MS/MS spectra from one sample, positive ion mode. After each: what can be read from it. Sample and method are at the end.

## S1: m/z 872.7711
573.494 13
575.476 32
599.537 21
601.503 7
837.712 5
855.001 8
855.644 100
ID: Ion formula probably C55H102NO6+. Much of the strong signal is not assigned to this ion. Elutes at 7.0 min.

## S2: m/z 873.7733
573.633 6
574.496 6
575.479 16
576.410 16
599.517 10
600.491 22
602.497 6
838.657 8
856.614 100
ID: Ion formula probably C55H102NO6+. The selected precursor is its M+1 isotope peak. Elutes at 5.0 min.

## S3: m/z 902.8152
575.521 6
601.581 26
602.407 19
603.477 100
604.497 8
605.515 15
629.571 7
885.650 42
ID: Ion formula probably C57H108NO6+. Much of the strong signal is not assigned to this ion. Elutes at 8.4 min.

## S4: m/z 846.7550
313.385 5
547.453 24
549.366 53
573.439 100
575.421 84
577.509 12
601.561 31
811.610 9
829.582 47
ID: Ion formula probably C53H100NO6+. A better scan would help confirm this. Much of the strong signal is not assigned to this ion. Elutes at 7.9 min.

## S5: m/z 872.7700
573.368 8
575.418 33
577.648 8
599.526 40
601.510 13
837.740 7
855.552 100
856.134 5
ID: Ion formula probably C55H102NO6+. Much of the strong signal is not assigned to this ion. Elutes at 4.7 min.

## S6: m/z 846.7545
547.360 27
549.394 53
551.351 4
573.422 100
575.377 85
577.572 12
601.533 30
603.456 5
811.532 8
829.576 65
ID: Ion formula probably C53H100NO6+. A better scan would help confirm this. Much of the strong signal is not assigned to this ion. Elutes at 5.0 min.

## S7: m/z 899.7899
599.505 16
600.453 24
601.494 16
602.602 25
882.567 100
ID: Ion formula probably C57H104NO6+. The selected precursor is its M+1 isotope peak. Elutes at 8.5 min.

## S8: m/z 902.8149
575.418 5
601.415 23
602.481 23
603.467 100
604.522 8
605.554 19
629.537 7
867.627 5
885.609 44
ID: Ion formula probably C57H108NO6+. A better scan would help confirm this. Much of the strong signal is not assigned to this ion. Elutes at 8.5 min.

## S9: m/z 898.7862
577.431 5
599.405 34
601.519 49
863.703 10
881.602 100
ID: Ion formula probably C57H104NO6+. Much of the strong signal is not assigned to this ion. Elutes at 7.4 min.

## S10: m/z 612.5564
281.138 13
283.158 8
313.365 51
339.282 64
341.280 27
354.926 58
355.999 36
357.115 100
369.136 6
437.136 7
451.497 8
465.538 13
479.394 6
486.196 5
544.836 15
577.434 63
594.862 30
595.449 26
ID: Ion formula probably C37H74NO5+. A better scan would help confirm this. Much of the strong signal is not assigned to this ion. Elutes at 8.6 min.

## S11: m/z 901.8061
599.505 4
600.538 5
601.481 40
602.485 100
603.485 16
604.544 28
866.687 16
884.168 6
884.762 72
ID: Ion formula probably C57H106NO6+. The selected precursor is its M+1 isotope peak. Elutes at 8.2 min.

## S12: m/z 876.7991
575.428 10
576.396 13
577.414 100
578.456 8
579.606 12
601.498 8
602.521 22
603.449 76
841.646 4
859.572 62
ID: Ion formula probably C55H106NO6+. A better scan would help confirm this. Much of the strong signal is not assigned to this ion. Elutes at 6.0 min.

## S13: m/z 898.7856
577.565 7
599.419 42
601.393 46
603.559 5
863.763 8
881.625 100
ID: Ion formula probably C57H104NO6+. Much of the strong signal is not assigned to this ion. Elutes at 5.0 min.

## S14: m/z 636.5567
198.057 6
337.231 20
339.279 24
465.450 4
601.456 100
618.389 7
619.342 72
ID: Ion formula probably C39H74NO5+. A better scan would help confirm this. Much of the strong signal is not assigned to this ion. Elutes at 6.7 min.

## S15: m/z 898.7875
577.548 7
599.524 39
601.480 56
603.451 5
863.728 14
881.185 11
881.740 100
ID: Ion formula probably C57H104NO6+. Elutes at 4.6 min.

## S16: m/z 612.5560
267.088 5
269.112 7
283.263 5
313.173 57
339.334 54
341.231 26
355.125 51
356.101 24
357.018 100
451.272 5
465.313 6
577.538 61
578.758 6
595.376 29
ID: Ion formula probably C37H74NO5+. A better scan would help confirm this. Much of the strong signal is not assigned to this ion. Elutes at 7.4 min.

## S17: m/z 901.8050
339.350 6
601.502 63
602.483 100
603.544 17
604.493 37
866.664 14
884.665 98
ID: Ion formula probably C57H106NO6+. The selected precursor is its M+1 isotope peak. Elutes at 8.4 min.

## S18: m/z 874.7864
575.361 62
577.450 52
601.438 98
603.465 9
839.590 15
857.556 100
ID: Ion formula probably C55H104NO6+. A better scan would help confirm this. Much of the strong signal is not assigned to this ion. Elutes at 5.7 min.

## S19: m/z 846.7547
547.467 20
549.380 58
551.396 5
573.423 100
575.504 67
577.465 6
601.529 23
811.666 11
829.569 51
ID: The ion is C53H100NO6+. Much of the strong signal is not assigned to this ion. Elutes at 8.2 min.

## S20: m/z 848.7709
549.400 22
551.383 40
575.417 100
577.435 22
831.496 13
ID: Ion formula probably C53H102NO6+. A better scan would help confirm this. Much of the strong signal is not assigned to this ion. Elutes at 6.0 min.

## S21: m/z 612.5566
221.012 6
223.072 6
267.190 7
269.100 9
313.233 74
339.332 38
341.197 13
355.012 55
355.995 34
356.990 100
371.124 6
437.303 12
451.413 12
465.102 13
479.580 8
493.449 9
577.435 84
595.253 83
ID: Ion formula probably C37H74NO5+. A better scan would help confirm this. Much of the strong signal is not assigned to this ion. Elutes at 6.3 min.

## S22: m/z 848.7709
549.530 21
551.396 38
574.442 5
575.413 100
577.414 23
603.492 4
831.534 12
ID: The ion is C53H102NO6+. A better scan would help confirm this. Much of the strong signal is not assigned to this ion. Elutes at 7.2 min.

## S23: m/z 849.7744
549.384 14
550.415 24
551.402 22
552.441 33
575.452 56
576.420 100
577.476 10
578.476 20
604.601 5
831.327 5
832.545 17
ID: Ion formula probably C53H102NO6+. The selected precursor is its M+1 isotope peak. Elutes at 6.2 min.

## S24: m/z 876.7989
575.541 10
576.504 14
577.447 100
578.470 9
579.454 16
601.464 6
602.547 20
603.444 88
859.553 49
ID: Ion formula probably C55H106NO6+. Much of the strong signal is not assigned to this ion. Elutes at 7.2 min.

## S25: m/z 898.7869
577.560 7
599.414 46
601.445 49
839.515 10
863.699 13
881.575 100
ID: The ion is C55H105NNaO6+. Another ion of the same compound would help confirm this. Much of the strong signal is not assigned to this ion. Elutes at 6.3 min.

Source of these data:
Organism: Mus musculus
MS platform: LTQ-FT Thermo Scientific
Genotype: wild type
Material: hepatocyte lipid droplets
Method: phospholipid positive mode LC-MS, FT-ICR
Treatment: fasted, normal chow diet
Study: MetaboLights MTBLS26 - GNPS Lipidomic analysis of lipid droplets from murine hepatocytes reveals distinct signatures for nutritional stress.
Keywords: murine
